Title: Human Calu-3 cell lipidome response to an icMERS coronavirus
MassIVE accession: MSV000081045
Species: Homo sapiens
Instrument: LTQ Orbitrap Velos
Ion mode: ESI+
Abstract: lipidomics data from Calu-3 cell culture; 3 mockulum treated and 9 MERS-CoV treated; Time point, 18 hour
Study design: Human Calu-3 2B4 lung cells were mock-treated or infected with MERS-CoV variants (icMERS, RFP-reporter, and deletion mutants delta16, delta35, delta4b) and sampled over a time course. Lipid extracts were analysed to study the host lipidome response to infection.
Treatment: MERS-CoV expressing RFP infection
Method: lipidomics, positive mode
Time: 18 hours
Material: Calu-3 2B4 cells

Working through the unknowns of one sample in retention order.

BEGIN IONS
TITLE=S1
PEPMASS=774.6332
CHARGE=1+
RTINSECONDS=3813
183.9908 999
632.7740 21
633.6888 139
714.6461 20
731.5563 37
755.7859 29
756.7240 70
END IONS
Ion formula probably C44H89NO7P+.

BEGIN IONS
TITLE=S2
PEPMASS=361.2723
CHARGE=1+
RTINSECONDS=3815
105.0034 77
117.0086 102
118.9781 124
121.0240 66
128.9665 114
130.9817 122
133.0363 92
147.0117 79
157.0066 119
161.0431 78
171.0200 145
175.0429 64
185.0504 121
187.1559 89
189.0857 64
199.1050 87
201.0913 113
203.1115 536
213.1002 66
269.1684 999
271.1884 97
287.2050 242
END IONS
Ion formula probably C23H37O3+. Much of the strong signal is not assigned to this ion.

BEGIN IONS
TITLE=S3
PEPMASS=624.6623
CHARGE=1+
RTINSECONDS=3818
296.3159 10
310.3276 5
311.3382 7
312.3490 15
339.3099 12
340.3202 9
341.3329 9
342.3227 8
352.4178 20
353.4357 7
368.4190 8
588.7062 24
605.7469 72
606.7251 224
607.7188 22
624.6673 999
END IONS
Ion formula probably C41H86NO2+. A better scan would help confirm this.

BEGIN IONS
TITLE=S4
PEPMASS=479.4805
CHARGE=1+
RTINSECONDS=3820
95.0854 128 C7H11+
97.1010 107 C7H13+
103.0752 26 C5H11O2+
109.1011 105 C8H13+
111.1168 70 C8H15+
121.1012 25 C9H13+
123.1169 70 C9H15+
125.0962 27 C8H13O+
125.1326 25 C9H17+
135.1170 37 C10H15+
137.1326 40 C10H17+
139.1120 40 C9H15O+
149.1327 36 C11H17+
153.1276 36 C10H17O+
163.1483 29 C12H19+
167.1431 27 C11H19O+
181.1591 25 C12H21O+
405.4098 30 C28H53O+ (C4H10O lost)
407.4253 26 C28H55O+ (C4H8O lost)
425.4355 527 C28H57O2+ (C4H6 lost)
426.4393 107
479.4826 999 C32H63O2+ (precursor)
END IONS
Ion formula probably C32H63O2+.

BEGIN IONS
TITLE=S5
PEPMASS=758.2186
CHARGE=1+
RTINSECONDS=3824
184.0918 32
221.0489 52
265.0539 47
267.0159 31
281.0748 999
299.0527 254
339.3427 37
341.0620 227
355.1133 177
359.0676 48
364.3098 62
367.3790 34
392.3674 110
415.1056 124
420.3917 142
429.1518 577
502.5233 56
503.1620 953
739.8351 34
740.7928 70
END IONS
Reads as siloxane background ion. A better scan would help confirm this.

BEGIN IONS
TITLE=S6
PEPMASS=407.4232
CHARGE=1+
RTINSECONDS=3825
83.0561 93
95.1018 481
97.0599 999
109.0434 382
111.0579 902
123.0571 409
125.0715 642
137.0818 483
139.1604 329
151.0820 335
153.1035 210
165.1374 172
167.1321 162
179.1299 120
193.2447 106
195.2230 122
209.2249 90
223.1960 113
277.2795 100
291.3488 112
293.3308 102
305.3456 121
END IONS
The ion is C28H55O+. A better scan would help confirm this. Much of the strong signal is not assigned to this ion.

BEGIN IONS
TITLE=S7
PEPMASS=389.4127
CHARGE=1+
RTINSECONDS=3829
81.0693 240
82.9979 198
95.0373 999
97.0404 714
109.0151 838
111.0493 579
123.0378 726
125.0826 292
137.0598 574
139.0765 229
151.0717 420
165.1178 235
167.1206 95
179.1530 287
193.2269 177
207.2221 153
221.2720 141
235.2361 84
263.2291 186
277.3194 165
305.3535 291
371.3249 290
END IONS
The ion is C28H53+. A better scan would help confirm this. Much of the strong signal is not assigned to this ion.

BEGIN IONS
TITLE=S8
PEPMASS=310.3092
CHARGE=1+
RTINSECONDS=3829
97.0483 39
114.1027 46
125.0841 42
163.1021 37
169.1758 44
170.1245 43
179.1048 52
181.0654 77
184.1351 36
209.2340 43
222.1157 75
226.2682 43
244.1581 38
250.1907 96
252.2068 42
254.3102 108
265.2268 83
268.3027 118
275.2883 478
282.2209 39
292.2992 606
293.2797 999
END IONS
Ion formula probably C20H40NO+.

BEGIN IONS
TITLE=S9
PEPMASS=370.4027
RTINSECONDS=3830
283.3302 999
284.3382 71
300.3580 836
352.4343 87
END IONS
The ion is C24H52NO+. A better scan would help confirm this. Much of the strong signal is not assigned to this ion.

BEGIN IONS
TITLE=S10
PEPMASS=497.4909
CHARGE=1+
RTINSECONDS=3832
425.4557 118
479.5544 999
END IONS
Ion formula probably C32H65O3+. A better scan would help confirm this. Much of the strong signal is not assigned to this ion.

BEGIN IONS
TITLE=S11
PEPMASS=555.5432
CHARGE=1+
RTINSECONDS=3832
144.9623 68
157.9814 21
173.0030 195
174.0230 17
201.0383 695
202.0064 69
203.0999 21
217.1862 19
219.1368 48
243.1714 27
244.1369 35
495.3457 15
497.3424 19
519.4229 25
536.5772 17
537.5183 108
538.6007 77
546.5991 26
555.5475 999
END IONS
Ion formula probably C34H71N2O3+. A better scan would help confirm this.

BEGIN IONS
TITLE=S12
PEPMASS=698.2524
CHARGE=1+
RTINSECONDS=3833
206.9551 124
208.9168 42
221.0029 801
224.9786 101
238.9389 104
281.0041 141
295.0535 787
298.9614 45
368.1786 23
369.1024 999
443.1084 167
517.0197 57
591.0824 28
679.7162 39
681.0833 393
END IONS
Reads as siloxane background ion. A better scan would help confirm this.

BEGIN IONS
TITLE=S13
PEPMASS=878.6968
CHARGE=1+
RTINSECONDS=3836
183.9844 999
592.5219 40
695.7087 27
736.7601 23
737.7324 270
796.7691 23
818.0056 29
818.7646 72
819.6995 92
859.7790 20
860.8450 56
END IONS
Ion formula probably C52H97NO7P+. This ion alone may not settle the call. Much of the strong signal is not assigned to this ion.

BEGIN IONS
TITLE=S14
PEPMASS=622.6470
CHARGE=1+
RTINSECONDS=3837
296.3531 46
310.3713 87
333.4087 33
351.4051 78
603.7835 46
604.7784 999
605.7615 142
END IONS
The ion is C41H84NO2+. A better scan would help confirm this.

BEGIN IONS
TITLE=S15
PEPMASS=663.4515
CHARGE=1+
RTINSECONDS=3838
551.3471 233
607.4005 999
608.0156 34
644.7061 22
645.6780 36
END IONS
The ion is C42H64O4P+. A better scan would help confirm this.

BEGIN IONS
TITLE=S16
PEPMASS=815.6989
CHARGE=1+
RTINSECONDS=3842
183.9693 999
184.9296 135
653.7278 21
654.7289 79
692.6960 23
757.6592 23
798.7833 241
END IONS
Ion formula probably C47H96N2O6P+. A better scan would help confirm this. Much of the strong signal is not assigned to this ion.

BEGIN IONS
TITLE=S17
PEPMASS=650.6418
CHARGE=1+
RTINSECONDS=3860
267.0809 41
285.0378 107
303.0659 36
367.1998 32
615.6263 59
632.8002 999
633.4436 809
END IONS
Ion formula probably C42H84NO3+. Much of the strong signal is not assigned to this ion.

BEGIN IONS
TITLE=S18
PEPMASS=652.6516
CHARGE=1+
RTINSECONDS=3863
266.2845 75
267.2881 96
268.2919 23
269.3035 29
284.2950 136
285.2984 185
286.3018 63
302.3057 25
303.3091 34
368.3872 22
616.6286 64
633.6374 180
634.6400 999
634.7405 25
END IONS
Ion formula probably C42H84NO3+. The selected precursor is its M+2 isotope peak.

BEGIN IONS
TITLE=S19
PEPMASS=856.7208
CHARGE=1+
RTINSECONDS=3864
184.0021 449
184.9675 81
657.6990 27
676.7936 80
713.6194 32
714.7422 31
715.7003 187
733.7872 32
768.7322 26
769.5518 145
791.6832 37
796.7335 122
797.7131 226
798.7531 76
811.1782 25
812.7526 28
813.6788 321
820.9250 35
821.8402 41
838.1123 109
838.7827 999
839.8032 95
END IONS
Ion formula probably C50H98NO9+. A better scan would help confirm this.

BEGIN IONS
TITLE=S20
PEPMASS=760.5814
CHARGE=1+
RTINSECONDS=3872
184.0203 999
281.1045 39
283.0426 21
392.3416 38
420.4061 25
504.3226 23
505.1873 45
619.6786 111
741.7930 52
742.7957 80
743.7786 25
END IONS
The ion is C42H83NO8P+. A better scan would help confirm this.

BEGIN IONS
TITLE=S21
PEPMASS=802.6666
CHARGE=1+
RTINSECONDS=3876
183.9917 999 C7H5O4P+•
661.6736 403
783.7670 21
784.8511 35
END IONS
Tentatively the lipid PC O-38:1 (C46H92NO7P, [M+H]+). A better scan would help confirm this.

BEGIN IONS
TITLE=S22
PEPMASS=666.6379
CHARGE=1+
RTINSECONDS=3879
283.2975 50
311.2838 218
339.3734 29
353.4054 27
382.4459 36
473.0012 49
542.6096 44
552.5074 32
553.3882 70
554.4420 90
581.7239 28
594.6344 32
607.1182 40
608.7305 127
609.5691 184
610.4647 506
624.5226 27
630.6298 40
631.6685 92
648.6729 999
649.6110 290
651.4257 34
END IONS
Ion formula probably C42H84NO4+.
